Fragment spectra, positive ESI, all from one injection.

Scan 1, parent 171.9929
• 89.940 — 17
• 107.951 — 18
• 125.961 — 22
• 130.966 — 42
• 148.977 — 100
Likely inorganic or metal-containing ion. Confidence 0.80. Retention time: 0.6 min.

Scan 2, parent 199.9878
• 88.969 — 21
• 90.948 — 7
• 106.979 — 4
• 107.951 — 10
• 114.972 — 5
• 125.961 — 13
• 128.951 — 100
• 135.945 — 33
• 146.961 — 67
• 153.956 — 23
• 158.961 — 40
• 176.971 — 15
Likely inorganic or metal-containing ion. Confidence 0.80. Retention time: 0.6 min.

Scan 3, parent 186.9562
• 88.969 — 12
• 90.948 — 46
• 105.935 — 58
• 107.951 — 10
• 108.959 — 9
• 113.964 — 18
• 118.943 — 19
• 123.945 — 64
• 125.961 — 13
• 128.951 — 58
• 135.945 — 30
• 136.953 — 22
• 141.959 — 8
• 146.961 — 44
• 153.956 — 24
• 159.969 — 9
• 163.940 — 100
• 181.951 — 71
Likely inorganic or metal-containing ion. Confidence 0.80. Retention time: 0.6 min.

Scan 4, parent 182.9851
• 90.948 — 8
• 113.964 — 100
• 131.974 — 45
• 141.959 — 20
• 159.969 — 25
Likely inorganic or metal-containing ion. Confidence 0.80. Retention time: 0.6 min.

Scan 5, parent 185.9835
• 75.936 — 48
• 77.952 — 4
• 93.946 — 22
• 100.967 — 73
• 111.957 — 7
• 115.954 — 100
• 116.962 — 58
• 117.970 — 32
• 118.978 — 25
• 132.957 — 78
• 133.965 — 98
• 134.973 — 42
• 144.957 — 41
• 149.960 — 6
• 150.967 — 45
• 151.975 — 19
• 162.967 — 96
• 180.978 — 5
Likely inorganic or metal-containing ion. Confidence 0.80. Retention time: 1.0 min.

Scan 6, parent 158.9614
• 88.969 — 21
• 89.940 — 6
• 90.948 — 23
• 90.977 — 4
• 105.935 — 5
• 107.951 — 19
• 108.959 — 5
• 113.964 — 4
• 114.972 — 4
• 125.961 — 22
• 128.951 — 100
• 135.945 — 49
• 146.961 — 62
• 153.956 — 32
Likely inorganic or metal-containing ion. Confidence 0.80. Retention time: 1.1 min.

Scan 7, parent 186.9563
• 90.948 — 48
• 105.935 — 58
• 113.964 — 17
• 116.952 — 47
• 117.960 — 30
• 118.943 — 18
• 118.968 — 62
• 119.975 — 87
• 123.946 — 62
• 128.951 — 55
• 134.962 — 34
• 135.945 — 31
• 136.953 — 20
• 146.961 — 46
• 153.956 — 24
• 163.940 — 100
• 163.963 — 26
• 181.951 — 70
Likely inorganic or metal-containing ion. Confidence 0.80. Retention time: 1.1 min.

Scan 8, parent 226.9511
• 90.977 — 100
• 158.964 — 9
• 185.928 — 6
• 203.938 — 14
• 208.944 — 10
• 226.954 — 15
Likely inorganic or metal-containing ion. Confidence 0.80. Retention time: 1.1 min.

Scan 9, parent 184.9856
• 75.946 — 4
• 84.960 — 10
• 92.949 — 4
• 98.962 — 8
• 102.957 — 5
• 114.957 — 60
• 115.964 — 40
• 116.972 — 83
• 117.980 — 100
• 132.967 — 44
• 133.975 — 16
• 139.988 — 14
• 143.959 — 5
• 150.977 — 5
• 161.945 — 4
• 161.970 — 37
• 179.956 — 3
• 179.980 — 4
Likely inorganic or metal-containing ion. Confidence 0.80. Retention time: 1.1 min.

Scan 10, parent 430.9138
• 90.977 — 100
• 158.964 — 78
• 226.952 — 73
Likely salt cluster ion: C6H6O12Na7+. Confidence 0.84. Retention time: 1.1 min.

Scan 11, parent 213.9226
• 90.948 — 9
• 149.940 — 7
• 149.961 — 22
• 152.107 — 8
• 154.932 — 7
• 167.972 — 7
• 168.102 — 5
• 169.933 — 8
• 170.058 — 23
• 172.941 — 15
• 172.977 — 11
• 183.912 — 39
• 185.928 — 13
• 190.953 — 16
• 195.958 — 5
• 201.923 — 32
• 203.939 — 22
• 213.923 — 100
Likely inorganic or metal-containing ion. Confidence 0.80. Retention time: 1.3 min.

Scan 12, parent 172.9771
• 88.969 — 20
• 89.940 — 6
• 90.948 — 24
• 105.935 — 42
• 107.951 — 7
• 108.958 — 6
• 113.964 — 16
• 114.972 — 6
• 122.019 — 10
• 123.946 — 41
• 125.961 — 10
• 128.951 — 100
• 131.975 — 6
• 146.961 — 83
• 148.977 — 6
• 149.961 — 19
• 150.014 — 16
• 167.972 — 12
Likely inorganic or metal-containing ion. Confidence 0.80. Retention time: 1.3 min.

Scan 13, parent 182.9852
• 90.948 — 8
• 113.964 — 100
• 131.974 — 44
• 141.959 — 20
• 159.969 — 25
Likely inorganic or metal-containing ion. Confidence 0.80. Retention time: 1.6 min.

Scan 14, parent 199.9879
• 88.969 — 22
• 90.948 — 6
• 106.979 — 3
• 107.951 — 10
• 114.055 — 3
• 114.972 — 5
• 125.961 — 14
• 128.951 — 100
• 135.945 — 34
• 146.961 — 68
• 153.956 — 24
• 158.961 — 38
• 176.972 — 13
Likely inorganic or metal-containing ion. Confidence 0.80. Retention time: 1.6 min.

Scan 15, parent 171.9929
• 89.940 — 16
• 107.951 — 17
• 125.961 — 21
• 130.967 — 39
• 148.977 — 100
Likely inorganic or metal-containing ion. Confidence 0.80. Retention time: 1.7 min.

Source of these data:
Instrument: Q Exactive
Study design: Functional metabolomics of solid-phase extracted (PPL) dissolved organic matter from California Current Ecosystem seawater. Native spray mass spectrometry with iron addition is used to detect metal-binding compounds such as siderophores.
Preparation in this study: PPL solid-phase extracts of seawater, native spray infusion with iron addition, Q Exactive mass spectrometer.
Run type: pooled QC
Method: native spray with iron addition, Q Exactive
Dataset: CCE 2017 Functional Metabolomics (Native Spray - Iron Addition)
